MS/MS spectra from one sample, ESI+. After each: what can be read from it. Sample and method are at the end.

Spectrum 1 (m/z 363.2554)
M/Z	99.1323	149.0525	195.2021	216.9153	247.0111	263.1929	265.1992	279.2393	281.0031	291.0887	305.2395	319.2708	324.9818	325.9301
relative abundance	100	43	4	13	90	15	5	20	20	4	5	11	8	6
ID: Best ion formula, uncertain: C22H35O4+. This scan alone may not settle the call. Much of the strong signal is not assigned to this ion. RT = 118 s

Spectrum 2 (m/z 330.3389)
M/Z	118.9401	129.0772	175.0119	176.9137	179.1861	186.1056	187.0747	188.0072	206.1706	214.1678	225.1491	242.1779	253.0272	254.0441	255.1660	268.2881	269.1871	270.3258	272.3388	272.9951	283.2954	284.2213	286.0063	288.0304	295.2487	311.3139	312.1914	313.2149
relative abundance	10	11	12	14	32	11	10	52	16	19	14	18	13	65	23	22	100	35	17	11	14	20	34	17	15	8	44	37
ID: Best ion formula, uncertain: C20H44NO2+. This scan alone may not settle the call. Much of the strong signal is not assigned to this ion. RT = 121 s

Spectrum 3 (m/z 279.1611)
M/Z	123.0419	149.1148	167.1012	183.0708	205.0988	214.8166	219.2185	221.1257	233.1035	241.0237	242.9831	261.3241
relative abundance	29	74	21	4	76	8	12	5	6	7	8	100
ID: Best ion formula, uncertain: C16H23O4+. This scan alone may not settle the call. Much of the strong signal is not assigned to this ion. RT = 117 s

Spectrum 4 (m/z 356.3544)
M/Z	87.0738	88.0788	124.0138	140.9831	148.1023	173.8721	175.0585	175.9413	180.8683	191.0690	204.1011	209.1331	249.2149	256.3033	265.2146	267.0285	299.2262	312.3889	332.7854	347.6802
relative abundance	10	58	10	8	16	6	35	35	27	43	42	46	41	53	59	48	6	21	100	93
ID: Best ion formula, uncertain: C22H46NO2+. Much of the strong signal is not assigned to this ion. RT = 109 s

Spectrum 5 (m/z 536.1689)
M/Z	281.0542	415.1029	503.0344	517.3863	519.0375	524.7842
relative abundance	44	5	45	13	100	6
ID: Likely siloxane background ion. This scan alone may not settle the call. RT = 129 s

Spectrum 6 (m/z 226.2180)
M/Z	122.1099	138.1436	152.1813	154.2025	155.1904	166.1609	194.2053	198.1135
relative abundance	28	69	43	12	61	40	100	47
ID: Best ion formula, uncertain: C14H28NO+. Another ion of the same compound would help confirm this. Much of the strong signal is not assigned to this ion. RT = 128 s

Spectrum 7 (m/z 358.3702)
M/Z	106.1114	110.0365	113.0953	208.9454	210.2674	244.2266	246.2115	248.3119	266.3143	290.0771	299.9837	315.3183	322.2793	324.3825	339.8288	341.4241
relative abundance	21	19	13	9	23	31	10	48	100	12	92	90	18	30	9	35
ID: Best ion formula, uncertain: C22H48NO2+. This scan alone may not settle the call. Much of the strong signal is not assigned to this ion. RT = 113 s

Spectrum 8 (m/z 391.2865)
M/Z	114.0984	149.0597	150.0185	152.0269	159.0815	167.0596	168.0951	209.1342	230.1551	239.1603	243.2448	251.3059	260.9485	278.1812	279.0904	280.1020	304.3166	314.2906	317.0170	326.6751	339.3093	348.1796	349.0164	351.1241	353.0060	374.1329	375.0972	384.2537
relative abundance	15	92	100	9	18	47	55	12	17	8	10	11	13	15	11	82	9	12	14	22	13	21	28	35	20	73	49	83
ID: Best ion formula, uncertain: C24H39O4+. Much of the strong signal is not assigned to this ion. RT = 135 s

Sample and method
Sample origin: Homo sapiens
Instrument: LTQ Orbitrap Velos
Preparation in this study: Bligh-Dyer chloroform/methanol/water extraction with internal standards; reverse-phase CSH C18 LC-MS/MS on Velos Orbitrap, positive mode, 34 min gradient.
Strain: HEK293T
Time: 48 h
Material: cells
Title: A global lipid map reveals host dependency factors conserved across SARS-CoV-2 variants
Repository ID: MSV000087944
